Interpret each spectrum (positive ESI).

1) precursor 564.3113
83.0505 (76, C5H7O+), 149.0976 (10, C10H13O+), 161.0963 (14, C11H13O+), 173.0947 (10, C12H13O+), 191.1053 (16, C12H15O2+), 225.1246 (14, C16H17O+), 225.1629 (10, C17H21+), 239.1404 (13, C17H19O+), 249.1613 (10, C19H21+), 267.1725 (50, C19H23O+), 268.1746 (15), 277.1554 (17, C20H21O+), 285.1816 (18, C19H25O2+), 295.1667 (56, C20H23O2+), 296.1688 (15), 313.1769 (39, C20H25O3+), 327.1943 (18, C21H27O3+), 355.1902 (16, C22H27O4+), 373.2006 (14, C22H29O5+), 415.2107 (10, C24H31O6+), 515.2629 (100, C29H39O8+), 516.2662 (37)
Annotation: C30H46NO9+; most likely C30H42O9 as [M+NH4]+. No structure assigned. RT 266 s.
Structure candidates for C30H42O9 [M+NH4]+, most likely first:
- CC=C(C)C(=O)OC1C(C)=CC23OC2(CC(C)C3OC(C)=O)C(=O)C(C)C(OC(C)=O)C2C(C1OC)C2(C)C (0.15)
- CC=C(C)C(=O)OC1C(C)C(=O)C23CC(C)C(OC(C)=O)C2(C=C(C)C(OC(C)=O)C(OC)C2C1C2(C)C)O3 (in silico) (0.04)
- something else (0.81)

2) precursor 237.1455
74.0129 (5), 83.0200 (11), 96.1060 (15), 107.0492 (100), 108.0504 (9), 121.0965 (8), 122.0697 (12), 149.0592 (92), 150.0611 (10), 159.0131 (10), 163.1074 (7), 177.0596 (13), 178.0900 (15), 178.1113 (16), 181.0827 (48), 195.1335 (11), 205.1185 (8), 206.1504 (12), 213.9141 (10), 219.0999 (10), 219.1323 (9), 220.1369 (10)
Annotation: Best ion formula, uncertain: C14H21O3+. A better scan would help confirm this. RT 292 s.

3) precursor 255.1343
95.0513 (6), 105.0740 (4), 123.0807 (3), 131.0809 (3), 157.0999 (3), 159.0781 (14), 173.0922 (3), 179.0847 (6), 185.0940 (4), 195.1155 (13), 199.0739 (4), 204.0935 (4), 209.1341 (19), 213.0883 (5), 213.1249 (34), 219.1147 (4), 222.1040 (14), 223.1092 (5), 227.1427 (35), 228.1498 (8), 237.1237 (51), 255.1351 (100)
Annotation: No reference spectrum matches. Candidate ion formulas, none certain: C10H24O5P+, score 0.13. Precursor loses H2O to 237.1237, C2H2O to 213.1249. RT 264 s.

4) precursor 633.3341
83.0493 (40, C5H7O+), 124.0400 (32, C6H6NO2+), 161.0928 (9, C6H13N2O3+), 187.1120 (10, C13H15O+), 201.1275 (10, C14H17O+), 225.1221 (15, C11H17N2O3+), 229.1568 (22), 239.1402 (11), 267.1725 (64), 267.2120 (9, C20H27+), 277.1570 (10), 285.1853 (15, C19H25O2+), 295.1675 (50), 313.1768 (51), 355.1901 (12, C22H27O4+), 373.2039 (14), 415.2112 (12), 475.2293 (73), 476.2345 (13), 515.2621 (100), 516.2619 (20, C28H38NO8+), 555.2672 (11, C30H39N2O8+)
Annotation: Best ion formula, uncertain: C33H49N2O10+. This ion alone may not settle the call. RT 284 s.

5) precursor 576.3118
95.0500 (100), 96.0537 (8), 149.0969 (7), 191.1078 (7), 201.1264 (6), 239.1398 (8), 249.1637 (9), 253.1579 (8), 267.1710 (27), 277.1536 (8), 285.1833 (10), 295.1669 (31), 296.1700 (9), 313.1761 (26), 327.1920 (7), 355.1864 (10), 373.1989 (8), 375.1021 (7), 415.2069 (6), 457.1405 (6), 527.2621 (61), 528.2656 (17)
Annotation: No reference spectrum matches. Candidate ion formulas, none certain: C24H51NO12P+, score 0.13. RT 263 s.

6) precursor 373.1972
123.0791 (4, C8H11O+), 133.0986 (3), 149.0941 (4), 159.0796 (3), 173.0928 (3), 191.1064 (4), 191.1401 (3), 199.1104 (7, C14H15O+), 211.1100 (4, C15H15O+), 217.1199 (15, C14H17O2+), 225.1261 (6, C16H17O+), 253.1211 (6, C17H17O2+), 255.1369 (3), 267.1711 (10, C19H23O+), 277.1559 (6, C20H21O+), 285.1846 (3), 295.1669 (31, C20H23O2+), 296.1719 (7), 313.1775 (100, C20H25O3+), 314.1808 (19), 355.1905 (5, C22H27O4+), 373.1968 (3, precursor)
Annotation: Best ion formula, uncertain: C22H29O5+. RT 259 s.

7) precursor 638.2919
83.0502 (61, C5H7O+), 106.0292 (65, C6H4NO+), 124.0386 (100, C6H6NO2+), 149.0911 (16), 161.0973 (24, C11H13O+), 177.0901 (26), 197.1304 (16), 199.1119 (20, C14H15O+), 225.1231 (23, C14H18NaO+), 249.1633 (20), 253.1537 (22, C16H22NaO+), 267.1729 (50), 277.1569 (28), 295.1643 (66, C18H24NaO2+), 296.1699 (21), 313.1793 (55), 314.1783 (19, C12H28NO8+), 355.1814 (23), 455.2448 (63), 538.2480 (39, C30H36NO8+), 539.2366 (21), 578.2753 (19)
Annotation: Best ion formula, uncertain: C33H45NNaO10+. This ion alone may not settle the call. RT 276 s.

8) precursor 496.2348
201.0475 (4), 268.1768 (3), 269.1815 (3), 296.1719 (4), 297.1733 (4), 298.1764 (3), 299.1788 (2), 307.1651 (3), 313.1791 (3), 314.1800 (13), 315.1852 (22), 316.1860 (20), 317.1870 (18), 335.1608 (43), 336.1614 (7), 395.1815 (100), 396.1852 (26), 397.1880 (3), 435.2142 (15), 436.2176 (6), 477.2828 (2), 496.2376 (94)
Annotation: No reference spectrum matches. Candidate ion formulas, none certain: C25H38NO7S+, score 0.08. RT 267 s.

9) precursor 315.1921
109.0998 (17, C8H13+), 119.0848 (100, C9H11+), 131.0843 (15, C10H11+), 137.0953 (19, C9H13O+), 145.1016 (13, C11H13+), 159.0803 (27, C11H11O+), 159.1167 (13, C12H15+), 161.0956 (27, C11H13O+), 173.0938 (33, C12H13O+), 177.0912 (13, C11H13O2+), 185.1310 (13, C14H17+), 191.1383 (13), 201.1253 (20, C14H17O+), 213.1272 (16, C15H17O+), 219.1339 (17), 227.1417 (16, C16H19O+), 239.1423 (15, C17H19O+), 255.1356 (19, C17H19O2+), 269.1882 (30, C19H25O+), 279.1773 (22), 297.1818 (76, C20H25O2+), 315.1922 (98, precursor)
Annotation: Best ion formula, uncertain: C20H27O3+. A better scan would help confirm this. RT 275 s.

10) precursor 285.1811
123.0782 (2), 135.0788 (3, C9H11O+), 143.0821 (3), 147.1152 (3, C11H15+), 157.1046 (3), 159.0784 (2, C11H11O+), 161.0947 (4, C11H13O+), 163.1133 (2, C11H15O+), 173.1323 (2, C13H17+), 183.1140 (5), 199.1116 (4, C14H15O+), 207.1169 (2, C16H15+), 211.1132 (5, C15H15O+), 215.1406 (2, C15H19O+), 225.1273 (6, C16H17O+), 229.1178 (2), 239.1767 (4, C18H23+), 243.1345 (2), 257.1911 (3, C18H25O+), 267.1735 (12, C19H23O+), 268.1821 (3), 285.1819 (100, precursor)
Annotation: Best ion formula, uncertain: C19H25O2+. Possibly formed in the source. RT 265 s.

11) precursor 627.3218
85.0631 (3), 99.0909 (3), 101.0735 (3), 105.0350 (11, C7H5O+), 111.0778 (3), 124.0459 (3), 137.0929 (3), 177.0862 (3), 197.1268 (3), 209.1186 (3), 223.0428 (3), 253.1601 (4), 267.1804 (5, C12H27O6+), 313.1784 (10), 409.2021 (8, C25H29O5+), 504.2346 (3), 509.2466 (100), 509.3184 (6), 510.2482 (13), 569.2700 (55, C32H41O9+), 569.6808 (3), 570.2816 (18)
Annotation: Best ion formula, uncertain: C34H47N2O9+. This ion alone may not settle the call. RT 250 s.

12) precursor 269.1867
99.0432 (3), 123.0804 (2, C8H11O+), 131.0851 (2, C10H11+), 133.1011 (1, C10H13+), 145.1016 (2, C11H13+), 147.1170 (4, C11H15+), 157.1012 (2, C12H13+), 169.0991 (3, C13H13+), 171.1148 (2, C13H15+), 173.0911 (1), 185.1304 (2, C14H17+), 187.1081 (2), 195.1165 (4, C15H15+), 209.1289 (4), 211.1507 (3), 213.1251 (13, C15H17O+), 213.1590 (2), 214.1302 (2), 227.1397 (6), 241.1935 (2, C18H25+), 251.1790 (3, C19H23+), 269.1876 (100, precursor)
Annotation: Best ion formula, uncertain: C19H25O+. RT 286 s.

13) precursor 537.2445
105.0336 (100, C7H5O+), 106.0383 (11), 135.0802 (12, C9H11O+), 145.0971 (10), 161.0946 (25), 165.0884 (10, C8H14NaO2+), 187.1085 (16, C11H16NaO+), 225.1243 (12), 225.1628 (10), 249.1632 (13), 253.1575 (12), 267.1713 (38), 268.1726 (14), 277.1556 (19), 285.1824 (17), 295.1667 (64), 296.1700 (13), 313.1753 (53, C18H26NaO3+), 355.1914 (16), 373.1976 (16), 495.2324 (11, C27H36NaO7+), 537.2485 (39, precursor)
Annotation: Best ion formula, uncertain: C29H38NaO8+. This ion alone may not settle the call. RT 268 s.

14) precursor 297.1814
159.0790 (20, C11H11O+), 161.0949 (14, C11H13O+), 173.0945 (13, C12H13O+), 187.1103 (7, C13H15O+), 199.1104 (7, C14H15O+), 201.0901 (8, C13H13O2+), 209.1291 (7), 213.1282 (12, C15H17O+), 215.1031 (12), 227.1049 (9, C15H15O2+), 227.1378 (10), 229.1210 (8, C15H17O2+), 237.1247 (8, C17H17O+), 239.1420 (9, C17H19O+), 241.1187 (16), 241.1542 (9), 251.1765 (8, C19H23+), 253.1915 (8), 255.1346 (10, C17H19O2+), 269.1869 (13, C19H25O+), 279.1720 (16, C20H23O+), 297.1822 (100, precursor)
Annotation: Best ion formula, uncertain: C20H25O2+. RT 277 s.

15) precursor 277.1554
91.0555 (11, C7H7+), 105.0695 (7, C8H9+), 117.0685 (6, C9H9+), 149.0220 (7), 155.0820 (6), 179.0863 (7, C14H11+), 191.0831 (13, C15H11+), 193.0989 (4, C15H13+), 195.0757 (8), 207.0768 (6), 209.0939 (12, C15H13O+), 220.1266 (4), 221.0888 (7), 233.1321 (26, C18H17+), 234.1370 (4), 235.1122 (13, C17H15O+), 236.1407 (5), 247.1073 (6), 249.1577 (12), 259.1522 (4), 262.1298 (13), 277.1565 (100, precursor)
Annotation: Best ion formula, uncertain: C20H21O+. Possibly formed in the source. RT 267 s.

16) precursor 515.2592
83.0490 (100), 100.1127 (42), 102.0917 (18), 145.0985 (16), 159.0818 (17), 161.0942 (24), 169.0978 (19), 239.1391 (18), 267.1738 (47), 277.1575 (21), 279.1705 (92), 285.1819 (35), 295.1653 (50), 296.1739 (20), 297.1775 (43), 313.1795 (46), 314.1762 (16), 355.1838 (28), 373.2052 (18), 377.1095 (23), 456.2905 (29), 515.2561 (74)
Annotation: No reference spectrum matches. Formula: undetermined. Low-mass fragments fit 100.1127 C6H14N+. RT 284 s.

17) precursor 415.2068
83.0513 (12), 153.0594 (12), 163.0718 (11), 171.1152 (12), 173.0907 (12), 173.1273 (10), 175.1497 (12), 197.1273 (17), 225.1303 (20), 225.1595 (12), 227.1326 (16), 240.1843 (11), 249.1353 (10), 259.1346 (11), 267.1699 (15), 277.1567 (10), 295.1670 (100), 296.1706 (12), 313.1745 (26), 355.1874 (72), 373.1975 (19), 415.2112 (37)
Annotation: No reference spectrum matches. Candidate ion formulas, none certain: C19H31N2O8+, score 0.14. Precursor loses C2H2O to 373.1975, C2H4O2 to 355.1874. RT 248 s.

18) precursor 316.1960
109.1023 (22, C8H13+), 123.0422 (17, C7H7O2+), 137.0943 (27, C9H13O+), 145.1000 (23, C11H13+), 159.0795 (51, C11H11O+), 159.1150 (22, C12H15+), 161.0948 (32, C11H13O+), 163.1123 (17, C11H15O+), 173.0938 (41, C12H13O+), 173.1307 (23, C13H17+), 177.0895 (19), 201.1249 (27, C14H17O+), 209.1294 (17), 213.1269 (18), 219.1383 (29), 227.1407 (22), 255.1345 (17), 269.1881 (44), 279.1699 (23), 297.1824 (100), 298.1865 (24), 316.1956 (47, precursor)
Annotation: Best ion formula, uncertain: C16H30NO3S+. This spectrum alone may not be enough to confirm it. RT 290 s.

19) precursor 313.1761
119.0846 (49, C9H11+), 120.0882 (7), 123.0424 (4, C7H7O2+), 123.0779 (6), 133.1010 (4, C10H13+), 159.0839 (4), 163.1099 (4, C11H15O+), 173.0900 (4), 191.1047 (8, C12H15O2+), 197.1312 (7, C15H17+), 201.0936 (5), 207.1163 (6, C16H15+), 209.1304 (6, C16H17+), 225.1252 (7, C16H17O+), 249.1633 (4, C19H21+), 253.1176 (5), 267.1756 (11, C19H23O+), 277.1501 (7), 283.1662 (5, C19H23O2+), 285.1821 (9, C19H25O2+), 295.1657 (22, C20H23O2+), 313.1763 (100, precursor)
Annotation: Best ion formula, uncertain: C20H25O3+. A better scan would help confirm this. RT 273 s.

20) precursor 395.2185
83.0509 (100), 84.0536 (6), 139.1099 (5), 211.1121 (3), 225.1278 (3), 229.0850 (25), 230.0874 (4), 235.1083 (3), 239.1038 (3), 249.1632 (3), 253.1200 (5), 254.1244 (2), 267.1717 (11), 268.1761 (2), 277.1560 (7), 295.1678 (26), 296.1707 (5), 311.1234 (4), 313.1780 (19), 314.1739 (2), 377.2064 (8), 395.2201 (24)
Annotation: Ion formula C25H31O4+; adduct and structure open. RT 257 s.

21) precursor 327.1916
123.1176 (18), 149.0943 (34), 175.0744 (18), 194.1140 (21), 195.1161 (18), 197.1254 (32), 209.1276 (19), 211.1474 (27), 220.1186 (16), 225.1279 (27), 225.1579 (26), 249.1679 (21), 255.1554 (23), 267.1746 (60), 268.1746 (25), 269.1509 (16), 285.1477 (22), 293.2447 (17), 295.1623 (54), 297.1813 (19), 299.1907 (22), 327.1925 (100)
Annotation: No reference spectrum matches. Formula: undetermined. Precursor loses CH2O to 297.1813, CH4O to 295.1623. Low-mass fragments fit 123.1176 C9H15+. RT 249 s.

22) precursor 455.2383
83.0506 (40, C5H7O+), 237.1267 (17, C17H17O+), 239.1785 (20, C18H23+), 248.1277 (16), 249.1637 (14, C19H21+), 251.1407 (51, C18H19O+), 253.1233 (15, C17H17O2+), 253.1568 (25, C18H21O+), 266.1350 (13), 267.1722 (93, C19H23O+), 268.1741 (20), 277.1551 (23, C20H21O+), 295.1657 (100, C20H23O2+), 296.1711 (19), 313.1741 (25), 327.1900 (16), 340.2077 (12), 355.1880 (16, C22H27O4+), 378.2583 (15), 382.2198 (100), 383.2251 (17), 395.2190 (28, C25H31O4+)
Annotation: Best ion formula, uncertain: C27H35O6+. A better scan would help confirm this. RT 266 s.

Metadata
Source given for the study: eudicotyledons
Acquired on: Maxis II q-TOF
Study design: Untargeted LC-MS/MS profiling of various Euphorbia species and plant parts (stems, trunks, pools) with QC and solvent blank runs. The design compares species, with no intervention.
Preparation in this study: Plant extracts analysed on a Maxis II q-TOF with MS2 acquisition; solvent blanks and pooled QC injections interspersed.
Material: stem
Study: Various plant parts
